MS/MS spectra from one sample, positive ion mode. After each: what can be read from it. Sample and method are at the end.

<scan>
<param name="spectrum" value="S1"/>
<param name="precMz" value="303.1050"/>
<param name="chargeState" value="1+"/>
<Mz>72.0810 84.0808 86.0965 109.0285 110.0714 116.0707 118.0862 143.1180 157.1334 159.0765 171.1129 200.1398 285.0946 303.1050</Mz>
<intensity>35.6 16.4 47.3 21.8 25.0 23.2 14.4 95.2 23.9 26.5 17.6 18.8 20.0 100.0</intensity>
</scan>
Mass differences fit H2O to 285.0946. By mass alone: 159.0765 C6H11N2O3+, 116.0707 C5H10NO2+, 110.0714 C5H8N3+, 86.0965 C5H12N+, 72.0810 C4H10N+. Commonly read as 110.0714 (histidine immonium), 86.0965 (leucine or isoleucine immonium), though other structures fit. Elutes at 0.5 min.

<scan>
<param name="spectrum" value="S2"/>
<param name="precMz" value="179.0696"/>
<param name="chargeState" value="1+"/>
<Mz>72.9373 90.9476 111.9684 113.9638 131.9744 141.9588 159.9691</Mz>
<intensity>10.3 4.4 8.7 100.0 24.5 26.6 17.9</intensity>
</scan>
Likely inorganic or metal-containing ion. Elutes at 1.4 min.

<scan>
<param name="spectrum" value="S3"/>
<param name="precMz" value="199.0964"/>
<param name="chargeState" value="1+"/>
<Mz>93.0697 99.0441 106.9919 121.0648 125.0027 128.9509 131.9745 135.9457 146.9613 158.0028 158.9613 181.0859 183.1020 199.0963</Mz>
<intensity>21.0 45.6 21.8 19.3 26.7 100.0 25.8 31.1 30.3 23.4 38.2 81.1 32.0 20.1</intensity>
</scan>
Mass differences fit H2O to 181.0859. The ion is C10H15O4+. This scan alone may not settle the call. Much of the strong signal is not assigned to this ion. Elutes at 1.6 min.

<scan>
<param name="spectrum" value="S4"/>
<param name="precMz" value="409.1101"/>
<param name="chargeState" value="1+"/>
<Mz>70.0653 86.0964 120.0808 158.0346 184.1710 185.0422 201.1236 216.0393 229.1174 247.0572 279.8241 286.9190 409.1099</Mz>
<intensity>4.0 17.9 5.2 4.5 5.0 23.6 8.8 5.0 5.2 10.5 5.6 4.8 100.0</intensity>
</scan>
Mass differences fit C6H10O5 to 247.0572. By mass alone: 120.0808 C8H10N+, 86.0964 C5H12N+, 70.0653 C4H8N+. Commonly read as 120.0808 (phenylalanine immonium), 86.0964 (leucine or isoleucine immonium), 70.0653 (proline immonium), though other structures fit. Elutes at 2.2 min.

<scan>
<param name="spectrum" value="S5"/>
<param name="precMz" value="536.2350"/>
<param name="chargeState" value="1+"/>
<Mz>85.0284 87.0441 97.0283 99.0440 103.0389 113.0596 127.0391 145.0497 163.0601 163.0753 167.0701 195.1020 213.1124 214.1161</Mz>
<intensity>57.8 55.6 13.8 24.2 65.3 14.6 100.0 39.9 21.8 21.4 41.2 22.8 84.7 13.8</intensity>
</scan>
Main product ions: 213.1124 C11H17O4+, 167.0701 C9H11O3+, 127.0391 C6H7O3+, 103.0389 C4H7O3+, 87.0441 C4H7O2+, 85.0284 C4H5O2+. Ion C23H38NO13+, likely [M+NH4]+ of C23H34O13; structure open. Elutes at 2.6 min.

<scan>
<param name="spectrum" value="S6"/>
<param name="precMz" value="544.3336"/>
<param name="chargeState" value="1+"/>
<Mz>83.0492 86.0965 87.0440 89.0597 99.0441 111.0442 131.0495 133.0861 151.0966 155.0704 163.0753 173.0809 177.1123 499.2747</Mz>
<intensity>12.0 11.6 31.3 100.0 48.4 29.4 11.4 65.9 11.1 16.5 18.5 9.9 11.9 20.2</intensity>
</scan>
Main product ions: 133.0861 C6H13O3+, 99.0441 C5H7O2+, 89.0597 C4H9O2+, 87.0440 C4H7O2+. Ion formula probably C24H50NO12+. Elutes at 2.6 min.

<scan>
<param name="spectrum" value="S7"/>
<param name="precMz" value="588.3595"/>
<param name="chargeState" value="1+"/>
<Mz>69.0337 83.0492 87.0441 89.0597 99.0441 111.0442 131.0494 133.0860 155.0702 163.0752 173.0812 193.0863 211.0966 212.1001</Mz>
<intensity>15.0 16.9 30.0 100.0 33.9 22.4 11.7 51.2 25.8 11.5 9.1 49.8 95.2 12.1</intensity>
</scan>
Formula candidates: C26H54NO13+, score 0.60. The first would be C26H50O13 as [M+NH4]+. Assuming C26H54NO13+: fragment formulas: 211.0966 C11H15O4+, 133.0860 C6H13O3+, 89.0597 C4H9O2+. Elutes at 2.6 min.

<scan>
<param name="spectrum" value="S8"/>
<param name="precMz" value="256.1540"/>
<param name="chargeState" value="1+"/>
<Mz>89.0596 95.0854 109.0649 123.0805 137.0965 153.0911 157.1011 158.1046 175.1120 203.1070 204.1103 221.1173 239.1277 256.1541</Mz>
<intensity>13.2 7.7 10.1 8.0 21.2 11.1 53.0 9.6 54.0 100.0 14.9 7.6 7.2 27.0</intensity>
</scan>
Assigned ions: 203.1070 C13H15O2+, 175.1120 C12H15O+, 157.1011 C12H13+. Ion C13H22NO4+, likely [M+NH4]+ of C13H18O4; structure open. Elutes at 2.8 min.

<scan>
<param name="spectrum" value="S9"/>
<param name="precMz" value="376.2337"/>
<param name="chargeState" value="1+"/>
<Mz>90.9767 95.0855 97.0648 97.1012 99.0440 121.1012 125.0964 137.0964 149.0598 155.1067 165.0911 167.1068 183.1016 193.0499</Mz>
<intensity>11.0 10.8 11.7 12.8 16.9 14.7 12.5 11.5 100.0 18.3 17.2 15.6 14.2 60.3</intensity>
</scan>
By mass alone: 167.1068 C10H15O2+, 165.0911 C10H13O2+, 155.1067 C9H15O2+, 121.1012 C9H13+, 99.0440 C5H7O2+. Elutes at 4.4 min.

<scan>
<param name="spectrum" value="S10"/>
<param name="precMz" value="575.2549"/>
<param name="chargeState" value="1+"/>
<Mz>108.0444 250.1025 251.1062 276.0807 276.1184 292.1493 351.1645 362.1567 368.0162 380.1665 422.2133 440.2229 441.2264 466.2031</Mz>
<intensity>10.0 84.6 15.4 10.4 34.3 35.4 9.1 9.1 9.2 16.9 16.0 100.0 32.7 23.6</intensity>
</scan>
Main product ions: 292.1493 C20H19FN+, 250.1025 C17H13FN+. Likely para-Hydroxyatorvastatin, CC(C)c1c(C(=O)Nc2ccc(O)cc2)c(-c2ccccc2)c(-c2ccc(F)cc2)n1CCC(O)CC(O)CC(=O)O or a close isomer (C33H35FN2O6, [M+H]+). Likely class: Pyrroles. Elutes at 4.7 min.
Possible structures for C33H35FN2O6 [M+H]+ (probability): para-Hydroxyatorvastatin, CC(C)c1c(C(=O)Nc2ccc(O)cc2)c(-c2ccccc2)c(-c2ccc(F)cc2)n1CCC(O)CC(O)CC(=O)O 29% | ortho-Hydroxyatorvastatin, CC(C)c1c(C(=O)Nc2ccccc2O)c(-c2ccccc2)c(-c2ccc(F)cc2)n1CCC(O)CC(O)CC(=O)O 29% | CC(C)c1c(C(=O)Nc2cccc(O)c2)c(-c2ccccc2)c(-c2ccc(F)cc2)n1CCC(O)CC(O)CC(=O)O 3% | something else 39%

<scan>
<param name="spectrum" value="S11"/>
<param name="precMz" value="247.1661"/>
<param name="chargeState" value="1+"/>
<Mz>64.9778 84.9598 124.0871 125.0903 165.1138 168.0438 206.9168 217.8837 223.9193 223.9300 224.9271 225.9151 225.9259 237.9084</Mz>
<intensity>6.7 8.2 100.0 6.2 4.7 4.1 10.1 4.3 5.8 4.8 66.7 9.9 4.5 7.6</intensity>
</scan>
Ion formula probably C12H19N6+. This spectrum alone may not be enough to confirm it. Elutes at 8.7 min.

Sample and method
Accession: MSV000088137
